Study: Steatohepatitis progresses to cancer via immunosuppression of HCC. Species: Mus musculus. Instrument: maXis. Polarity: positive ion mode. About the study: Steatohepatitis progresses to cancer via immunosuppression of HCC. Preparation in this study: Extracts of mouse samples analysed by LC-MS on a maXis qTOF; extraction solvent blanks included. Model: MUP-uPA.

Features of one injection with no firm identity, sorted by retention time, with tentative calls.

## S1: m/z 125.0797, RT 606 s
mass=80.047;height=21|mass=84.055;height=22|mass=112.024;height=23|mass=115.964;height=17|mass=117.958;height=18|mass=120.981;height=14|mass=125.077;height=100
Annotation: Likely inorganic or metal-containing ion. A better scan would help confirm this. (p = 0.67)

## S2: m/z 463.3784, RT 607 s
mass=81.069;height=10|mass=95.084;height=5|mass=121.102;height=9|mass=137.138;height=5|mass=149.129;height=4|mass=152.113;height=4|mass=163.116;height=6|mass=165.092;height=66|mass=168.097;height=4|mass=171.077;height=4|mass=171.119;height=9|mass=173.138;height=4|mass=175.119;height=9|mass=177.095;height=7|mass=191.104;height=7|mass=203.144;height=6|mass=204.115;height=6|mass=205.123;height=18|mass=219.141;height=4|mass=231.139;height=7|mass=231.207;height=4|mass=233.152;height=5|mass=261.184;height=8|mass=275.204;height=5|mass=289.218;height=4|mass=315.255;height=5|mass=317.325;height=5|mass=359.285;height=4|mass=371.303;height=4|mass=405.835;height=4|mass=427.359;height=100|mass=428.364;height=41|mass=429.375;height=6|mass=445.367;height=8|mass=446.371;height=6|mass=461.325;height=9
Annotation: Ion C29H51O4+, likely [M+H]+ of C29H50O4; structure open. Class: Prenol lipids. (p = 0.89).
Fragment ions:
- 445.367 = C29H49O3+ (loss of H2O)
- 427.359 = C29H47O2+ (loss of 2 H2O)
- 315.255 = C18H35O4+
- 289.218 = C19H29O2+
- 261.184 = C17H25O2+
- 233.152 = C15H21O2+
- 231.139 = C15H19O2+
- 205.123 = C13H17O2+
- 203.144 = C14H19O+
- 165.092 = C10H13O2+
- 121.102 = C9H13+
- 95.084 = C7H11+
- 81.069 = C6H9+
Structure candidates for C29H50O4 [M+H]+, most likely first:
- Cc1c(C)c2c(c(C)c1O)CCC(C)(CCCC(C)CCCC(C)(O)CCCC(C)(C)O)O2: 0.37
- CC1=C(C)C(=O)C(CCC(C)(O)CCCC(C)CCCC(C)CCCC(C)(C)O)=C(C)C1=O: 0.10
- Cc1c(C)c2c(c(C)c1O)CCC(C)(CCCC(C)CC(O)CC(C)CCCC(C)(C)O)O2: 0.09
- Cc1c(C)c2c(c(C)c1O)CC(O)C(C)(CCCC(C)CCCC(C)CCCC(C)CO)O2 (in silico): 0.04
- other: 0.40

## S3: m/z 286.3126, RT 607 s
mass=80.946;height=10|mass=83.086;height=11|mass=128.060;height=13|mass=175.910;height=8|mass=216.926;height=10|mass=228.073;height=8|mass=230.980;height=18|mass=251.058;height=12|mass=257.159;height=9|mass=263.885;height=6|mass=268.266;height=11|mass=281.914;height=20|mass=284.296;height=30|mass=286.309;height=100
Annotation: Best ion formula, uncertain: C18H40NO+. A better scan would help confirm this.
